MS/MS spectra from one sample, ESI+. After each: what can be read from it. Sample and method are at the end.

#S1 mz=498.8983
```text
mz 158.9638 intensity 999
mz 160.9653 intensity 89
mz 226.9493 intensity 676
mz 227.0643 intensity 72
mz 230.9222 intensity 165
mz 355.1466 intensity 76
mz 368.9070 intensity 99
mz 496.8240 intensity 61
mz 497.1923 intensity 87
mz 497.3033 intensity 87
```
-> Reads as inorganic or metal-containing ion. A better scan would help confirm this. Retention 9.3 min.

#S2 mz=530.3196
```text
mz 146.9815 intensity 999 "C2H5NaO4P+"
mz 149.1300 intensity 69
mz 198.9731 intensity 134
mz 233.2238 intensity 120
mz 325.2727 intensity 520
mz 326.2757 intensity 139
mz 347.2548 intensity 83
mz 471.2476 intensity 677 "C22H41NaO7P+ (C3H9N lost)"
mz 472.2523 intensity 142
mz 530.3204 intensity 88 "C25H50NNaO7P+ precursor"
```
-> Probably LPC 17:1, C25H50NO7P, as [M+Na]+. Retention 6.0 min.

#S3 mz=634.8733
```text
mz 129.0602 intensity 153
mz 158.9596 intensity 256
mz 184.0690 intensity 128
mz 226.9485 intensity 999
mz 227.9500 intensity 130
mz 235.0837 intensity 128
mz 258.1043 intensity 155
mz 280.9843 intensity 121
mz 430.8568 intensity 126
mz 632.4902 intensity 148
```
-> Reads as inorganic or metal-containing ion. A better scan would help confirm this. Retention 9.1 min.

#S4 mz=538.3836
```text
mz 74.9664 intensity 31
mz 104.1069 intensity 312 "C5H14NO+"
mz 125.0008 intensity 34
mz 184.0722 intensity 999 "C5H15NO4P+"
mz 185.0749 intensity 62
mz 258.1078 intensity 47 "C8H21NO6P+"
mz 520.3759 intensity 75 "C27H55NO6P+ (H2O lost)"
mz 521.3826 intensity 31
mz 536.4053 intensity 50
mz 538.3873 intensity 123 "C27H57NO7P+ precursor"
```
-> Probably PC O-19:0, C27H56NO7P, as [M+H]+. Retention 7.0 min.

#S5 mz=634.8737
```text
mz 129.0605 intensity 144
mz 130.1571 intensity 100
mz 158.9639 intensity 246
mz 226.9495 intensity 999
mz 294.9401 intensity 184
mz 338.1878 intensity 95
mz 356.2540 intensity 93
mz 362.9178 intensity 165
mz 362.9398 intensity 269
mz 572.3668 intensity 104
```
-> Reads as inorganic or metal-containing ion. A better scan would help confirm this. Retention 9.0 min.

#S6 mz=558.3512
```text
mz 104.1077 intensity 723 "C5H14NO+"
mz 146.9799 intensity 218 "C2H5NaO4P+"
mz 221.1390 intensity 135
mz 353.3035 intensity 183
mz 497.3036 intensity 580 "C25H47NaO6P+ (C2H7NO lost)"
mz 498.3052 intensity 192
mz 499.2797 intensity 999 "C24H45NaO7P+ (C3H9N lost)"
mz 500.2829 intensity 214
mz 501.2994 intensity 141 "C24H47NaO7P+ (C3H7N lost)"
mz 558.3502 intensity 168 "C27H54NNaO7P+ precursor"
```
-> Probably LPC 19:1, C27H54NO7P, as [M+Na]+. Retention 6.6 min.

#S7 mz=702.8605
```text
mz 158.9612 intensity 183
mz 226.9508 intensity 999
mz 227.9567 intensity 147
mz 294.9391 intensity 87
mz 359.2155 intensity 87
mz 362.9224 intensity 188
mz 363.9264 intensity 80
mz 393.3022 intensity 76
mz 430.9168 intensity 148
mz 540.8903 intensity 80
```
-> Reads as salt cluster ion (C7H14O21P2Na9+). A better scan would help confirm this. Retention 9.3 min.

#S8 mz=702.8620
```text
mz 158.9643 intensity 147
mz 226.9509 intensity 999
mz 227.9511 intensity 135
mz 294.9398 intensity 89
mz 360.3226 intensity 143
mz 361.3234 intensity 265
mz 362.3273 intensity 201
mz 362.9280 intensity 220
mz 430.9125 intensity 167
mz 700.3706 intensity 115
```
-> Reads as salt cluster ion (C7H14O21P2Na9+). A better scan would help confirm this. Retention 9.1 min.

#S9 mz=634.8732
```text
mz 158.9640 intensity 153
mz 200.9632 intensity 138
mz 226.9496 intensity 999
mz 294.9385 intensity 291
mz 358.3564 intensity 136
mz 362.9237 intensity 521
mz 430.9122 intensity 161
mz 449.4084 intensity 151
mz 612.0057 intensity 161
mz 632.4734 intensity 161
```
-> Reads as inorganic or metal-containing ion. A better scan would help confirm this. Retention 9.1 min.

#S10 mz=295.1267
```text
mz 91.0576 intensity 181
mz 97.9535 intensity 144
mz 119.0502 intensity 155 "C8H7O+ (C6H12N2O4 lost)"
mz 120.0806 intensity 440 "C8H10N+ (C6H9NO5 lost)"
mz 136.0616 intensity 999 "C4H10NO4+ (C10H9NO lost)"
mz 144.0053 intensity 160
mz 158.9921 intensity 150
mz 159.0147 intensity 163
mz 167.0337 intensity 152 "C8H7O4+ (C6H12N2O lost)"
mz 172.9603 intensity 160
```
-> Ion C14H19N2O5+, likely [M+H]+ of C14H18N2O5; structure open. A better scan would help confirm this. Retention 2.5 min.
Candidates for C14H18N2O5 [M+H]+, with the chance of each: Glutamylphenylalanine, NC(CCC(=O)NC(Cc1ccccc1)C(=O)O)C(=O)O, p=0.40 | something else, p=0.60

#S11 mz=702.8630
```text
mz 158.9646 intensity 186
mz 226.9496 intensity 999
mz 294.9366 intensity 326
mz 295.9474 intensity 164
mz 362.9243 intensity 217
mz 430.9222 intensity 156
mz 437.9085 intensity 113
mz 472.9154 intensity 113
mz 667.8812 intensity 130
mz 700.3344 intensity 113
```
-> Reads as salt cluster ion (C7H14O21P2Na9+). A better scan would help confirm this. Retention 9.2 min.

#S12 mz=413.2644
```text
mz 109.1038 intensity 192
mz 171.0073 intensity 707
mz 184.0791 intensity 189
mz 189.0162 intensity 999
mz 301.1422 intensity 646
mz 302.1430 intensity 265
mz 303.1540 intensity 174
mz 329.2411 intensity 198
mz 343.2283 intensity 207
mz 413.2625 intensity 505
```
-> Tentatively Diisooctyl phthalate, CC(C)CCCCCOC(=O)c1ccccc1C(=O)OCCCCCC(C)C or a related isomer (C24H38O4, [M+Na]+). Retention 9.2 min.

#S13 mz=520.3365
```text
mz 98.0993 intensity 138
mz 104.1080 intensity 726 "C5H14NO+"
mz 116.1056 intensity 323 "C6H14NO+"
mz 124.9986 intensity 170 "C2H6O4P+"
mz 145.0501 intensity 347 "C6H9O4+"
mz 181.0244 intensity 129 "C5H10O5P+"
mz 184.0726 intensity 999 "C5H15NO4P+"
mz 196.0723 intensity 266 "C6H15NO4P+"
mz 467.2110 intensity 131
mz 520.3434 intensity 238 "C26H51NO7P+ precursor"
```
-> Tentatively the lipid LPC 18:2 (C26H50NO7P, [M+H]+). Retention 6.1 min.

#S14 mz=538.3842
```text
mz 45.0270 intensity 96
mz 104.1062 intensity 550 "C5H14NO+"
mz 105.1112 intensity 230
mz 143.0109 intensity 83
mz 184.0726 intensity 999 "C5H15NO4P+"
mz 185.0766 intensity 369
mz 258.0377 intensity 87
mz 258.1037 intensity 130
mz 473.2965 intensity 213
mz 538.3869 intensity 219 "C27H57NO7P+ precursor"
```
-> Tentatively the lipid LPC 19:0 (C27H56NO7P, [M+H]+). Retention 7.0 min.

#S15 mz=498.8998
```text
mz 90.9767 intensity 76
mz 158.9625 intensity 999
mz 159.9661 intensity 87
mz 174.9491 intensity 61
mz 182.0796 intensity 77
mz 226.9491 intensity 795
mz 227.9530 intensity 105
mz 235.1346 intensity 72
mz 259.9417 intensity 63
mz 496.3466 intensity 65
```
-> Reads as inorganic or metal-containing ion. Retention 9.8 min.

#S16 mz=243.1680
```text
mz 111.0739 intensity 134
mz 116.1087 intensity 119
mz 131.0485 intensity 123 "C9H7O+ (C3H16N2O2 lost)"
mz 140.0230 intensity 140
mz 141.0470 intensity 117
mz 153.9162 intensity 130
mz 159.0972 intensity 132
mz 197.1633 intensity 999 "C11H21N2O+ (CH2O2 lost)"
mz 198.1625 intensity 130
mz 243.1697 intensity 134 "C12H23N2O3+ precursor"
```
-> Ion formula probably C12H23N2O3+. A better scan would help confirm this. Retention 1.4 min.

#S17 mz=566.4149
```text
mz 104.1081 intensity 353 "C5H14NO+"
mz 184.0737 intensity 999
mz 185.0829 intensity 152
mz 199.0422 intensity 97
mz 213.0062 intensity 99
mz 226.9545 intensity 158
mz 325.1671 intensity 88
mz 534.2728 intensity 89
mz 548.4061 intensity 109 "C29H59NO6P+ (H2O lost)"
mz 566.4205 intensity 610 "C29H61NO7P+ precursor"
```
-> Tentatively the lipid LPC 21:0 (C29H60NO7P, [M+H]+). Retention 7.7 min.

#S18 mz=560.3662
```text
mz 104.1068 intensity 866 "C5H14NO+"
mz 105.1110 intensity 151
mz 146.9813 intensity 107 "C2H5NaO4P+"
mz 355.3206 intensity 147 "C22H43O3+"
mz 499.3117 intensity 196 "C25H49NaO6P+ (C2H7NO lost)"
mz 500.3141 intensity 165 "C24H48NNaO6P+ (C3H8O lost)"
mz 501.2959 intensity 999 "C24H47NaO7P+ (C3H9N lost)"
mz 502.3001 intensity 484
mz 503.2965 intensity 131
mz 560.3689 intensity 179 "C27H56NNaO7P+ precursor"
```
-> Tentatively the lipid LPC 19:0 (C27H56NO7P, [M+Na]+). Retention 7.0 min.

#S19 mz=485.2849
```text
mz 98.9849 intensity 102 "H4O4P+"
mz 104.1220 intensity 44
mz 155.0091 intensity 108 "C3H8O5P+"
mz 173.0184 intensity 175 "C3H10O6P+"
mz 217.1004 intensity 52
mz 289.1508 intensity 89
mz 313.2723 intensity 999 "C19H37O3+ (C3H9O6P lost)"
mz 314.2732 intensity 263
mz 333.1997 intensity 42
mz 448.2018 intensity 43
```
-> Probably LPG 16:0, C22H45O9P, as [M+H]+. Retention 6.2 min.

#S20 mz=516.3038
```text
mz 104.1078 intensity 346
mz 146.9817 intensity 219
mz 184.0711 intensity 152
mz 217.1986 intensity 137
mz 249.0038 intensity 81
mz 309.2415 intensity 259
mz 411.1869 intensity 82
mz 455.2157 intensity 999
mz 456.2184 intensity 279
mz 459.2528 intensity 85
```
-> Ion formula probably C26H47NO7P+. A better scan would help confirm this. Some main peaks are unassigned, so the spectrum may be mixed. Retention 5.6 min.

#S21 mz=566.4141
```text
mz 104.1071 intensity 129 "C5H14NO+"
mz 104.1259 intensity 97
mz 133.9993 intensity 104 "C3H5NO3P+"
mz 184.0720 intensity 999 "C5H15NO4P+"
mz 185.0761 intensity 88
mz 199.0355 intensity 89 "C5H12O6P+"
mz 226.9516 intensity 212
mz 301.2229 intensity 104
mz 548.4166 intensity 177
mz 566.4183 intensity 264 "C29H61NO7P+ precursor"
```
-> Tentatively the lipid LPC 21:0 (C29H60NO7P, [M+H]+). A better scan would help confirm this. Retention 7.7 min.

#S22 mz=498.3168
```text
mz 67.9765 intensity 51
mz 104.1081 intensity 375 "C5H14NO+"
mz 124.9992 intensity 63 "C2H6O4P+"
mz 166.0640 intensity 79
mz 184.0729 intensity 999 "C5H15NO4P+"
mz 185.0814 intensity 55 "C9H13O4+"
mz 195.0075 intensity 49
mz 258.1116 intensity 118
mz 448.2895 intensity 53
mz 498.3160 intensity 158 "C23H49NO8P+ precursor"
```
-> Ion formula probably C23H49NO8P+. A better scan would help confirm this. Retention 5.5 min.

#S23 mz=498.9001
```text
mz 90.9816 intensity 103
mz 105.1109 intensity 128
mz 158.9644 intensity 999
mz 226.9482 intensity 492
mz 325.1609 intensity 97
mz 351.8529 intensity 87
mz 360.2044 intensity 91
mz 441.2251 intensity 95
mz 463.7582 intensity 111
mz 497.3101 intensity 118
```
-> Reads as inorganic or metal-containing ion. A better scan would help confirm this. Retention 9.3 min.

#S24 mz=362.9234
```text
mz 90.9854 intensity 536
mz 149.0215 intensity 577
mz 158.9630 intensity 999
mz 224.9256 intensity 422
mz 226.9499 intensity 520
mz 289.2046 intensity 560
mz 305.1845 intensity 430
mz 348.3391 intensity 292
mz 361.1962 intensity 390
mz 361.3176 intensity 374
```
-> Reads as salt cluster ion (C5H5O10Na6+). A better scan would help confirm this. Retention 8.6 min.

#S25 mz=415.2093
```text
mz 107.0857 intensity 110 "C8H11+"
mz 115.0517 intensity 54
mz 115.0803 intensity 40
mz 117.0677 intensity 63 "C9H9+"
mz 119.0856 intensity 999 "C9H11+"
mz 120.0834 intensity 51
mz 127.0111 intensity 49
mz 135.0789 intensity 217 "C9H11O+"
mz 163.9713 intensity 40
mz 413.2992 intensity 54
```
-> Ion formula probably C24H31O6+. Retention 5.7 min.

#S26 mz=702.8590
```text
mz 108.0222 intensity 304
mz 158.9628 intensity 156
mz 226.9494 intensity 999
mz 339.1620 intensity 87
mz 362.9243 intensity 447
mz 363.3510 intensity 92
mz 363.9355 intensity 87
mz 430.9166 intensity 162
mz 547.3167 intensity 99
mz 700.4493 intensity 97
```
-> Reads as salt cluster ion (C7H14O21P2Na9+). A better scan would help confirm this. Retention 9.1 min.

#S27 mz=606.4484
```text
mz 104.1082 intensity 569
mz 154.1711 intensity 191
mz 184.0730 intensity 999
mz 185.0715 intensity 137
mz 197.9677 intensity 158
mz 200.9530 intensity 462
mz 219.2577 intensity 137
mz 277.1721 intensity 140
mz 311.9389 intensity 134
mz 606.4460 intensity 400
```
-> Ion C32H65NO7P+, likely [M+H]+ of C32H64NO7P; structure open. Retention 8.3 min.

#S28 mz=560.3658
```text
mz 104.1062 intensity 703 "C5H14NO+"
mz 105.1071 intensity 141
mz 220.9363 intensity 145
mz 491.2947 intensity 209
mz 499.3153 intensity 285 "C25H49NaO6P+ (C2H7NO lost)"
mz 500.3177 intensity 245
mz 501.2967 intensity 999 "C24H47NaO7P+ (C3H9N lost)"
mz 501.3769 intensity 219
mz 502.2963 intensity 522
mz 560.3700 intensity 190 "C27H56NNaO7P+ precursor"
```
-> Tentatively the lipid LPC 19:0 (C27H56NO7P, [M+Na]+). Retention 7.1 min.

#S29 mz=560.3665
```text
mz 104.1076 intensity 629 "C5H14NO+"
mz 105.1093 intensity 83
mz 146.9793 intensity 199
mz 262.9204 intensity 83
mz 499.3152 intensity 263 "C25H49NaO6P+ (C2H7NO lost)"
mz 500.3136 intensity 124 "C24H48NNaO6P+ (C3H8O lost)"
mz 501.2931 intensity 999 "C24H47NaO7P+ (C3H9N lost)"
mz 501.4004 intensity 89
mz 502.2959 intensity 206
mz 560.3743 intensity 134
```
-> Tentatively the lipid LPC 19:0 (C27H56NO7P, [M+Na]+). Retention 7.1 min.

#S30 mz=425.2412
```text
mz 203.0790 intensity 237 "C11H11N2O2+"
mz 212.0678 intensity 112 "C13H10NO2+"
mz 241.0916 intensity 115
mz 283.1422 intensity 999 "C17H19N2O2+ (C8H14O2 lost)"
mz 284.1498 intensity 147
mz 311.1730 intensity 233 "C19H23N2O2+ (C6H10O2 lost)"
mz 312.1735 intensity 139 "C23H22N+ (C2H11NO4 lost)"
mz 341.1892 intensity 283
mz 407.2359 intensity 119 "C25H31N2O3+ (H2O lost)"
mz 425.2458 intensity 209 "C25H33N2O4+ precursor"
```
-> Ion C25H33N2O4+, likely [M+H]+ of C25H32N2O4; structure open. A better scan would help confirm this. Retention 4.4 min.

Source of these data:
Organism listed for the study: Scleractinia
Acquired on: maXis
Preparation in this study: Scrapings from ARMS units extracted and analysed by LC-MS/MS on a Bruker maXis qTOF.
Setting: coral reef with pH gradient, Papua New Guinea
Material: ARMS unit scrapings
Method: maXis qTOF LC-MS
Project: Papua New Guinea pH gradient ARMS
